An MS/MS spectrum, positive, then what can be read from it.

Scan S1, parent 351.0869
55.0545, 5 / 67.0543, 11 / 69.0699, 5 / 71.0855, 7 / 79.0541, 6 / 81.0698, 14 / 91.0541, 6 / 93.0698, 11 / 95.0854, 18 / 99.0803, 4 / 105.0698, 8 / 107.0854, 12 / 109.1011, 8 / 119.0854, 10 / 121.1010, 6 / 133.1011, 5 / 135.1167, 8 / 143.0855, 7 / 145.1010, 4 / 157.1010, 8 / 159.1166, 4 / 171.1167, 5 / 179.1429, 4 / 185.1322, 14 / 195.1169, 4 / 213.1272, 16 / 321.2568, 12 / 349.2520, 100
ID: Low-mass fragments fit 143.0855 C11H11+, 135.1167 C10H15+, 133.1011 C10H13+, 121.1010 C9H13+, 119.0854 C9H11+, 109.1011 C8H13+, 107.0854 C8H11+, 105.0698 C8H9+, 95.0854 C7H11+, 93.0698 C7H9+, 91.0541 C7H7+, 81.0698 C6H9+, 79.0541 C6H7+, 71.0855 C5H11+, 67.0543 C5H7+, 55.0545 C4H7+. No formula scored well. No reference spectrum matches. Eluted at 6.2 min.

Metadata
Acquired on: Q Exactive
Study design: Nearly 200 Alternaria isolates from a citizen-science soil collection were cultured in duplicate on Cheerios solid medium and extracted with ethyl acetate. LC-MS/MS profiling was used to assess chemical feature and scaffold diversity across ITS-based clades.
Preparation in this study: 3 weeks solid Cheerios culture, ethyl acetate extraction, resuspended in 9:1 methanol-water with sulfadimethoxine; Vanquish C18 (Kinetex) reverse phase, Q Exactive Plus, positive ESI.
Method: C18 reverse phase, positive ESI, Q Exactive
Run type: pooled QC
Study: Chemical and Genetic Fungal Diversity
